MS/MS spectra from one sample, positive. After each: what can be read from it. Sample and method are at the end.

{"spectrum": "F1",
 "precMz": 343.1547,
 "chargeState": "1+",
 "peak_list": [[163.0756, 100, "C10H11O2+"], [105.0337, 75, "C7H5O+"], [164.0790, 12], [85.0286, 8, "C4H5O2+"], [106.0369, 5]]}
Assignment: Likely Di(propylene glycol) dibenzoate, CC(COCC(C)OC(=O)c1ccccc1)OC(=O)c1ccccc1 or a close isomer (C20H22O5, [M+H]+). Class: Benzene and substituted derivatives. Retention time: 1.0 min.
Chance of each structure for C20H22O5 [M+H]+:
- Di(propylene glycol) dibenzoate, CC(COCC(C)OC(=O)c1ccccc1)OC(=O)c1ccccc1, p=35%
- 2-(2-benzoyloxypropoxy)propyl benzoate, CC(COC(=O)c1ccccc1)OCC(C)OC(=O)c1ccccc1, p=18%
- 2-(1-benzoyloxypropan-2-yloxy)propyl benzoate, CC(COC(=O)c1ccccc1)OC(C)COC(=O)c1ccccc1, p=6%
- 3-(3-benzoyloxypropoxy)propyl benzoate, O=C(OCCCOCCCOC(=O)c1ccccc1)c1ccccc1, p=5%
- something else, p=36%

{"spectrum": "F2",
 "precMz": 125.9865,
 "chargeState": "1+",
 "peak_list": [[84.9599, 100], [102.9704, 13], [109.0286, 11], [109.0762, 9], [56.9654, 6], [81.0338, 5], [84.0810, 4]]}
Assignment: Likely calcium adduct ion: CaC3H4NO2+. Retention time: 1.0 min.

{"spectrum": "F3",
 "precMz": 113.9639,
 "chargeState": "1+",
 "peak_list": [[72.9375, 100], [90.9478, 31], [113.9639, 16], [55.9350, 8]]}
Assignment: Likely iron adduct ion: FeC2H4NO+. Retention time: 1.0 min.

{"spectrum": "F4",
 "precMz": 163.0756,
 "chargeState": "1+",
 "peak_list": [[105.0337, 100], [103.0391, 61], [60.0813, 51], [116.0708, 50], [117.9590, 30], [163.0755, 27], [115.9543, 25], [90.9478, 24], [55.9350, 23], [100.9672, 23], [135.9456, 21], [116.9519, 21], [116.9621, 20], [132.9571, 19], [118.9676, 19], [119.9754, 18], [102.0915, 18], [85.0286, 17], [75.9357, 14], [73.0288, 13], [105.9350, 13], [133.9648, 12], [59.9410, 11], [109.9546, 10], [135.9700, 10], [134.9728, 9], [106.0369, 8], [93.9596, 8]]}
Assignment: Likely formula C10H10O2 ([M+H]+, ion C10H11O2+). Retention time: 1.0 min.

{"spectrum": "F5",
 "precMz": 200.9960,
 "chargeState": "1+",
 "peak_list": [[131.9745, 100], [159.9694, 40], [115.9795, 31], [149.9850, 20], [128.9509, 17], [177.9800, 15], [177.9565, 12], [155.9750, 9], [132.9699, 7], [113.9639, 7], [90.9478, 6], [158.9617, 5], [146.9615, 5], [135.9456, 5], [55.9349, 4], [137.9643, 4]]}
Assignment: Reads as inorganic or metal-containing ion. Retention time: 1.0 min.

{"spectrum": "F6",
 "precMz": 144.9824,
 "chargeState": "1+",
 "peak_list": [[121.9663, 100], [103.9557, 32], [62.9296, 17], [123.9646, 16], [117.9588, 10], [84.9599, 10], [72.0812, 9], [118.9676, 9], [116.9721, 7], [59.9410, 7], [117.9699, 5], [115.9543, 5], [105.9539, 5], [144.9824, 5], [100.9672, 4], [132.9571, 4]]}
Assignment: Reads as inorganic or metal-containing ion. Retention time: 1.0 min.

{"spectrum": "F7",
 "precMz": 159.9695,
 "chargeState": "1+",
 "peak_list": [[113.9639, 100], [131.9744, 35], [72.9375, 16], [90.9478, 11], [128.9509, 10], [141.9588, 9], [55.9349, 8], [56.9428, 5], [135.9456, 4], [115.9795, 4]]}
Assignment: Reads as inorganic or metal-containing ion. Retention time: 1.0 min.

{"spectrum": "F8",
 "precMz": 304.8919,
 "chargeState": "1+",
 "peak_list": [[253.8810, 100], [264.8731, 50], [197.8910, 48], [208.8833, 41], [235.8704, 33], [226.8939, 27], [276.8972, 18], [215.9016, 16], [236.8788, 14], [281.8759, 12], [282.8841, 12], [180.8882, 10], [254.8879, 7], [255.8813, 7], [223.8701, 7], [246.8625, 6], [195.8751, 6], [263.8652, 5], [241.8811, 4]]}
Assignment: Reads as inorganic or metal-containing ion. Retention time: 1.0 min.

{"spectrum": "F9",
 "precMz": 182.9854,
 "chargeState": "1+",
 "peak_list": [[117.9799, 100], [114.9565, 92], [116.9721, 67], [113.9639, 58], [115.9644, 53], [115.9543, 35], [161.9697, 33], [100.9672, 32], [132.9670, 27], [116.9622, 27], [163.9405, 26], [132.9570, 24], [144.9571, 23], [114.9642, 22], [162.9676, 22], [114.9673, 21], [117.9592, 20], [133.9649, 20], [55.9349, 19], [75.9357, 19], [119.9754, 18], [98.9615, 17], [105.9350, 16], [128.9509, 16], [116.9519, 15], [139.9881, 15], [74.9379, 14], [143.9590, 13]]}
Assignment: Reads as inorganic or metal-containing ion. Retention time: 1.0 min.

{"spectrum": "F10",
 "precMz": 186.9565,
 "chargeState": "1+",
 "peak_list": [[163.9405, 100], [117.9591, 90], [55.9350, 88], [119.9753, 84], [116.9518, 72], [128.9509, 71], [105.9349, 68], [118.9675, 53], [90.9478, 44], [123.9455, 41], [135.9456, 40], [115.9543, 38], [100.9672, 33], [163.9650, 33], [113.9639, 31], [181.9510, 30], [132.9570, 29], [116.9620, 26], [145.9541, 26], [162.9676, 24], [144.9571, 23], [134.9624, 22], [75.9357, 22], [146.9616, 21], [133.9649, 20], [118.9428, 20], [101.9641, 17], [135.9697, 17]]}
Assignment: Reads as inorganic or metal-containing ion. Retention time: 1.0 min.

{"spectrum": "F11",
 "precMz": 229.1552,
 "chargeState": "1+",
 "peak_list": [[229.1550, 100, "C11H21N2O3+ (precursor)"], [100.0758, 24, "C5H10NO+"], [192.9110, 13], [84.9599, 13], [142.0865, 10, "C7H12NO2+"], [70.0654, 8, "C4H8N+"], [174.9003, 6], [114.0914, 4, "C6H12NO+"], [128.9509, 4], [220.9058, 4], [213.9225, 3], [60.0812, 2, "C3H10N+"], [213.1598, 2], [184.0637, 2], [86.0964, 2, "C5H12N+"], [175.8205, 2], [104.1073, 2, "C5H14NO+"], [135.9455, 2], [110.0807, 2], [60.9133, 2], [130.0867, 2, "C6H12NO2+"], [134.0963, 2, "C9H12N+"], [138.0497, 1], [125.0170, 1], [55.9349, 1], [72.9410, 1]]}
Assignment: Tentative composition C11H21N2O3+. Retention time: 1.0 min.

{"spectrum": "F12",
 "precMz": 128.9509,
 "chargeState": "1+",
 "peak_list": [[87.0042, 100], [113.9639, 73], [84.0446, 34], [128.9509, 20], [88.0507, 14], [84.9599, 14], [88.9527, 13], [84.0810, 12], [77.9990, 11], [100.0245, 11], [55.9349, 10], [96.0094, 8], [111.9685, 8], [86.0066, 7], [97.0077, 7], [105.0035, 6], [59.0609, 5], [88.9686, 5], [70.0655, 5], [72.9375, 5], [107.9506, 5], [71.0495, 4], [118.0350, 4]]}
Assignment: Neutral losses: CO2 to 84.9599. Retention time: 1.0 min.

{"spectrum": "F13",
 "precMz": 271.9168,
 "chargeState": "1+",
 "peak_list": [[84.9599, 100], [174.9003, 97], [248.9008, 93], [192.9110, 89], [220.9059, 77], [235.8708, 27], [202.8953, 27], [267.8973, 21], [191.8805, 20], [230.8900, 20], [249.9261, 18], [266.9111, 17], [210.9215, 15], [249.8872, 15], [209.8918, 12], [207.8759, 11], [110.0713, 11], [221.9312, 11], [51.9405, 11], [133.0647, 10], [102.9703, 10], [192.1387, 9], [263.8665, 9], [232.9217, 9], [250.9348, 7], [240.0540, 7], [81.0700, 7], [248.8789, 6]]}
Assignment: Reads as inorganic or metal-containing ion. Retention time: 1.0 min.

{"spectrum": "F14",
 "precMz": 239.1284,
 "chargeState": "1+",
 "peak_list": [[149.0600, 100, "C9H9O2+"], [105.0336, 97, "C7H5O+"], [163.0755, 41, "C10H11O2+"], [101.0598, 24, "C5H9O2+"], [59.0497, 22, "C3H7O+"], [106.0370, 10], [193.9302, 10], [181.0498, 9, "C9H9O4+"], [130.9665, 8], [150.0635, 8], [73.0288, 7, "C3H5O2+"], [148.9774, 7], [188.9248, 5], [185.9014, 5], [90.9767, 5], [215.9118, 5], [211.9410, 5]]}
Assignment: Tentative composition C13H19O4+. Retention time: 1.0 min.

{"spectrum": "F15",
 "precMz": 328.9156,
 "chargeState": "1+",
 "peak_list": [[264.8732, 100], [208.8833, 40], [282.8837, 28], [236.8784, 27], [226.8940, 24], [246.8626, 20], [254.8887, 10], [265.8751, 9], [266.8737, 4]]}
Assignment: Reads as inorganic or metal-containing ion. Retention time: 1.0 min.

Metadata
Sample origin: Mus musculus
MS platform: Q Exactive
Study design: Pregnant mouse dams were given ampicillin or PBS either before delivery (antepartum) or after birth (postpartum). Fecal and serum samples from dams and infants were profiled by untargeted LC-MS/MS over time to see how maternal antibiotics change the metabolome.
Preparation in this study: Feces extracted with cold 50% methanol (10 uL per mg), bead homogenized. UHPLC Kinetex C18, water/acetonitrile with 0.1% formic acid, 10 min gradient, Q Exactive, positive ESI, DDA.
Material: feces
Method: C18 positive mode DDA Q Exactive
Project: Maternal Infant Mouse Antibiotics
